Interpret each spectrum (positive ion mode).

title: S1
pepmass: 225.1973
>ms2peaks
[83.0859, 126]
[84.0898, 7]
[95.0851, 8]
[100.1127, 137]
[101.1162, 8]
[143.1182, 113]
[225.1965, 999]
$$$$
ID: [M+H]+ of C13H24N2O, probably Dicyclohexylurea, O=C(NC1CCCCC1)NC1CCCCC1. Elutes at 502 s.
Structure candidates for C13H24N2O [M+H]+, most likely first: Dicyclohexylurea, O=C(NC1CCCCC1)NC1CCCCC1, p=75%; none of these, p=25%
Annotated peaks: 83.0859: C6H11+ (*C1CCCCC1); 95.0851: C7H11+; 100.1127: C6H14N+ (*NC1CCCCC1); 143.1182: C7H15N2O+ (*NC(=O)NC1CCCCC1); 225.1965: C13H25N2O+ (precursor)

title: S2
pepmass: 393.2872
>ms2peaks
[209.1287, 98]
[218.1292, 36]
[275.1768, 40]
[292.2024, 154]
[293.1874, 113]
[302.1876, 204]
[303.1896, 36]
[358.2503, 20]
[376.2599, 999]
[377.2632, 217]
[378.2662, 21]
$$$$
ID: [M+NH4]+ of C21H33N3O3; best candidate, uncertain: CC(C)(C)C(=O)Nc1cc(NC(=O)C(C)(C)C)cc(NC(=O)C(C)(C)C)c1. Elutes at 564 s.
Structure candidates for C21H33N3O3 [M+NH4]+, most likely first: CC(C)(C)C(=O)Nc1cc(NC(=O)C(C)(C)C)cc(NC(=O)C(C)(C)C)c1, p=67%; N-[3,5-bis(2-methylbutanoylamino)phenyl]-2-methylbutanamide, CCC(C)C(=O)Nc1cc(NC(=O)C(C)CC)cc(NC(=O)C(C)CC)c1, p=5%; none of these, p=28%
Annotated peaks: 209.1287: C11H17N2O2+; 292.2024: C16H26N3O2+; 293.1874: C16H25N2O3+; 376.2599: C21H34N3O3+ (NH3 lost)

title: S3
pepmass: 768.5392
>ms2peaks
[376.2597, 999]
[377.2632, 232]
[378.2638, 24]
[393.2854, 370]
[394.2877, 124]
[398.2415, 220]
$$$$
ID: Best ion formula, uncertain: C42H70N7O6+. This ion alone may not settle the call. Elutes at 564 s.

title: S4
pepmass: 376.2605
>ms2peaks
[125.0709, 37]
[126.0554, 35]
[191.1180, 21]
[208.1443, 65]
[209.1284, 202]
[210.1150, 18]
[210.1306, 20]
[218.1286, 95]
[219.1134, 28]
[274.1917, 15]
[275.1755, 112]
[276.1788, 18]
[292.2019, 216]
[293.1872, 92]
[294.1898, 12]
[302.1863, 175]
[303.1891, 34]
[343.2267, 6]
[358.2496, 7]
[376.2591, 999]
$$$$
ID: [M+H]+ of C21H33N3O3, probably CC(C)(C)C(=O)Nc1cc(NC(=O)C(C)(C)C)cc(NC(=O)C(C)(C)C)c1. Elutes at 574 s.
Structure candidates for C21H33N3O3 [M+H]+, most likely first: CC(C)(C)C(=O)Nc1cc(NC(=O)C(C)(C)C)cc(NC(=O)C(C)(C)C)c1, p=71%; none of these, p=29%
Annotated peaks: 125.0709: C6H9N2O+; 126.0554: C6H8NO2+; 191.1180: C11H15N2O+; 208.1443: C11H18N3O+; 209.1284: C11H17N2O2+; 218.1286: C12H16N3O+; 219.1134: C12H15N2O2+; 274.1917: C16H24N3O+; 275.1755: C16H23N2O2+ (*c1cc(NC(=O)C(C)(C)C)cc(NC(=O)C(C)(C)C)c1); 292.2019: C16H26N3O2+ (*Nc1cc(NC(=O)C(C)(C)C)cc(NC(=O)C(C)(C)C)c1); 302.1863: C17H24N3O2+ (C4H10O lost); 376.2591: C21H34N3O3+ (precursor)

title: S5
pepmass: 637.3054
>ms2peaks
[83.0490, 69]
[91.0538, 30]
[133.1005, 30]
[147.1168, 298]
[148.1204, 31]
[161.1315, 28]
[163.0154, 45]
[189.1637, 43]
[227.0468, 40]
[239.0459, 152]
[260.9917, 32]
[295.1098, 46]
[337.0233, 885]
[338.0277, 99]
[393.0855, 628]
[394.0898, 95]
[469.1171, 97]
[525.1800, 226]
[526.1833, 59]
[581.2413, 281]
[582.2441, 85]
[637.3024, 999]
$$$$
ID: Best ion formula, uncertain: C33H51O8P2+. Elutes at 938 s.
Annotated peaks: 83.0490: C5H7O+; 147.1168: C11H15+; 163.0154: C5H8O4P+; 189.1637: C14H21+; 393.0855: C15H23O8P2+; 469.1171: C21H27O8P2+; 525.1800: C25H35O8P2+; 581.2413: C29H43O8P2+ (C4H8 lost); 637.3024: C33H51O8P2+ (precursor)

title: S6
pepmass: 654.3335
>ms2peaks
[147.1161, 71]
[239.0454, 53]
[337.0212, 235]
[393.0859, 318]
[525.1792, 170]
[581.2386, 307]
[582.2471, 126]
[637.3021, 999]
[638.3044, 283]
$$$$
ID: [M+NH4]+ of C33H50O8P2; best candidate, uncertain: CC(C)(C)c1ccc(OP2(=O)OCC3(CO2)COP(=O)(Oc2ccc(C(C)(C)C)cc2C(C)(C)C)OC3)c(C(C)(C)C)c1. This scan alone may not settle the call. Elutes at 939 s.
Structure candidates for C33H50O8P2 [M+NH4]+, most likely first: CC(C)(C)c1ccc(OP2(=O)OCC3(CO2)COP(=O)(Oc2ccc(C(C)(C)C)cc2C(C)(C)C)OC3)c(C(C)(C)C)c1, p=54%; none of these, p=46%
Annotated peaks: 147.1161: C11H15+; 393.0859: C15H23O8P2+; 525.1792: C25H35O8P2+; 581.2386: C29H43O8P2+ (C4H11N lost); 637.3021: C33H51O8P2+ (NH3 lost)

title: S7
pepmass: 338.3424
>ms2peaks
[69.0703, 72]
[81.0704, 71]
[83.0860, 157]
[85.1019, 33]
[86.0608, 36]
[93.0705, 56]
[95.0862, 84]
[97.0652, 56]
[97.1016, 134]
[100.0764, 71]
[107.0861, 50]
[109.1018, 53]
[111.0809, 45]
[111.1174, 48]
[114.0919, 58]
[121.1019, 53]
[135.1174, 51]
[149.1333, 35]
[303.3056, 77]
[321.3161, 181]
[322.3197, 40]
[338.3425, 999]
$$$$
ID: Ion C22H44NO+, likely [M+H]+ of C22H43NO; structure open. Elutes at 1063 s.
Annotated peaks: 69.0703: C5H9+; 81.0704: C6H9+; 83.0860: C6H11+; 85.1019: C6H13+; 86.0608: C4H8NO+; 93.0705: C7H9+; 95.0862: C7H11+; 97.0652: C6H9O+; 97.1016: C7H13+; 100.0764: C5H10NO+; 107.0861: C8H11+; 109.1018: C8H13+; 111.0809: C7H11O+; 111.1174: C8H15+; 114.0919: C6H12NO+; 121.1019: C9H13+; 135.1174: C10H15+; 149.1333: C11H17+; 303.3056: C22H39+ (H2O + NH3 lost); 321.3161: C22H41O+ (NH3 lost); 338.3425: C22H44NO+ (precursor)

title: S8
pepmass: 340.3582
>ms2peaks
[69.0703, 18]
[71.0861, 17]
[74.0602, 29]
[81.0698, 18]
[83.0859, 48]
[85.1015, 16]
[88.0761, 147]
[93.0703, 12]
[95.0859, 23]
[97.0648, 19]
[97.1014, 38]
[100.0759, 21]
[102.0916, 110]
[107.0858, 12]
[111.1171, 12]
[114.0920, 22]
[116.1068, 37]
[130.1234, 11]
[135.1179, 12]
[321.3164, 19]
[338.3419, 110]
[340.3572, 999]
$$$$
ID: Likely Docosanamide, CCCCCCCCCCCCCCCCCCCCCC(N)=O or a close isomer (C22H45NO, [M+H]+). Likely class: Fatty Acyls. Elutes at 1143 s.
Structure candidates for C22H45NO [M+H]+, most likely first: Docosanamide, CCCCCCCCCCCCCCCCCCCCCC(N)=O, p=70%; none of these, p=30%
Annotated peaks: 69.0703: C5H9+; 71.0861: C5H11+; 74.0602: C3H8NO+; 81.0698: C6H9+; 83.0859: C6H11+; 85.1015: C6H13+; 88.0761: C4H10NO+; 93.0703: C7H9+; 95.0859: C7H11+; 97.0648: C6H9O+; 97.1014: C7H13+; 100.0759: C5H10NO+; 102.0916: C5H12NO+; 107.0858: C8H11+; 111.1171: C8H15+; 114.0920: C6H12NO+; 116.1068: C6H14NO+; 130.1234: C7H16NO+; 135.1179: C10H15+; 340.3572: C22H46NO+ (precursor)

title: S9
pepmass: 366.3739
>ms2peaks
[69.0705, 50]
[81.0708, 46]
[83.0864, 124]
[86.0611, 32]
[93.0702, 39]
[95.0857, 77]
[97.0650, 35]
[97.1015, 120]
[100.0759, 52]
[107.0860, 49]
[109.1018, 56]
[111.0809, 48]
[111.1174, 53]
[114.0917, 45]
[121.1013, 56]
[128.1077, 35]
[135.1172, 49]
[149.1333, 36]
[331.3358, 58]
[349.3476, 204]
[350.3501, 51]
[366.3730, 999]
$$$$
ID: Ion C24H48NO+, likely [M+H]+ of C24H47NO; structure open. Likely class: Fatty Acyls. Elutes at 1144 s.
Annotated peaks: 69.0705: C5H9+; 81.0708: C6H9+; 83.0864: C6H11+; 86.0611: C4H8NO+; 93.0702: C7H9+; 95.0857: C7H11+; 97.0650: C6H9O+; 97.1015: C7H13+; 100.0759: C5H10NO+; 107.0860: C8H11+; 109.1018: C8H13+; 111.0809: C7H11O+; 111.1174: C8H15+; 114.0917: C6H12NO+; 121.1013: C9H13+; 128.1077: C7H14NO+; 135.1172: C10H15+; 149.1333: C11H17+; 331.3358: C24H43+ (H2O + NH3 lost); 349.3476: C24H45O+ (NH3 lost); 366.3730: C24H48NO+ (precursor)

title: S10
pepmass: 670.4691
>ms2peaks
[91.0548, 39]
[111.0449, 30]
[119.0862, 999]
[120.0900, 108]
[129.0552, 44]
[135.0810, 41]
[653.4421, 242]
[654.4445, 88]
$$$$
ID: Best ion formula, uncertain: C40H64NO7+. Elutes at 1156 s.
Annotated peaks: 119.0862: C9H11+; 129.0552: C6H9O3+; 135.0810: C9H11O+; 653.4421: C40H61O7+ (NH3 lost)

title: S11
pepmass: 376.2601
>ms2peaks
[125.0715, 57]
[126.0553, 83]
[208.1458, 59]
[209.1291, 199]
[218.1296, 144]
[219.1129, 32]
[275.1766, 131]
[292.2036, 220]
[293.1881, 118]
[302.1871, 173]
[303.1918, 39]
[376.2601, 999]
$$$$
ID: [M+H]+ of C21H33N3O3, probably CC(C)(C)C(=O)Nc1cc(NC(=O)C(C)(C)C)cc(NC(=O)C(C)(C)C)c1. Elutes at 1170 s.
Structure candidates for C21H33N3O3 [M+H]+, most likely first: CC(C)(C)C(=O)Nc1cc(NC(=O)C(C)(C)C)cc(NC(=O)C(C)(C)C)c1, p=71%; none of these, p=29%
Annotated peaks: 125.0715: C6H9N2O+; 126.0553: C6H8NO2+; 209.1291: C11H17N2O2+; 218.1296: C12H16N3O+; 219.1129: C12H15N2O2+; 275.1766: C16H23N2O2+ (*c1cc(NC(=O)C(C)(C)C)cc(NC(=O)C(C)(C)C)c1); 302.1871: C17H24N3O2+ (C4H10O lost); 376.2601: C21H34N3O3+ (precursor)

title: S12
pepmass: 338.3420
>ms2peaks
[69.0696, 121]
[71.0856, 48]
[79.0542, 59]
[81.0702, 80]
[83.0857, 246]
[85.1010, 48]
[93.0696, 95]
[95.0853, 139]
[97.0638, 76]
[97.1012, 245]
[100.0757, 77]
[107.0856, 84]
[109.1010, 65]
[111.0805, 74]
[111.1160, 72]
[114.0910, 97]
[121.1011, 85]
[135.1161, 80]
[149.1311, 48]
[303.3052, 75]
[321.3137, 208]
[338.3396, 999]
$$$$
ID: Ion C22H44NO+, likely [M+H]+ of C22H43NO; structure open. Likely class: Fatty Acyls. Elutes at 1232 s.
Annotated peaks: 69.0696: C5H9+; 71.0856: C5H11+; 79.0542: C6H7+; 81.0702: C6H9+; 83.0857: C6H11+; 85.1010: C6H13+; 93.0696: C7H9+; 95.0853: C7H11+; 97.0638: C6H9O+; 97.1012: C7H13+; 100.0757: C5H10NO+; 107.0856: C8H11+; 109.1010: C8H13+; 111.0805: C7H11O+; 111.1160: C8H15+; 114.0910: C6H12NO+; 121.1011: C9H13+; 135.1161: C10H15+; 149.1311: C11H17+; 303.3052: C22H39+ (H2O + NH3 lost); 321.3137: C22H41O+ (NH3 lost); 338.3396: C22H44NO+ (precursor)

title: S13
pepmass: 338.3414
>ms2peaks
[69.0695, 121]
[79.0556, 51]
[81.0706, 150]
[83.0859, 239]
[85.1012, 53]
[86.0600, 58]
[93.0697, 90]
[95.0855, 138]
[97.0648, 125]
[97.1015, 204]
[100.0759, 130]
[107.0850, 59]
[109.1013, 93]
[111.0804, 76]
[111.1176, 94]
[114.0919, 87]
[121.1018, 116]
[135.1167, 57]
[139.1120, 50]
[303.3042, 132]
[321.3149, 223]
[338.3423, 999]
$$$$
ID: Ion C22H44NO+, likely [M+H]+ of C22H43NO; structure open. Elutes at 1336 s.
Annotated peaks: 69.0695: C5H9+; 79.0556: C6H7+; 81.0706: C6H9+; 83.0859: C6H11+; 85.1012: C6H13+; 86.0600: C4H8NO+; 93.0697: C7H9+; 95.0855: C7H11+; 97.0648: C6H9O+; 97.1015: C7H13+; 100.0759: C5H10NO+; 107.0850: C8H11+; 109.1013: C8H13+; 111.0804: C7H11O+; 111.1176: C8H15+; 114.0919: C6H12NO+; 121.1018: C9H13+; 135.1167: C10H15+; 139.1120: C9H15O+; 303.3042: C22H39+ (H2O + NH3 lost); 321.3149: C22H41O+ (NH3 lost); 338.3423: C22H44NO+ (precursor)

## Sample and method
Instrument: impact II
Run details: run type: standard
Project: Burkholderia trimethoprim SCFM2vsLB
Keywords: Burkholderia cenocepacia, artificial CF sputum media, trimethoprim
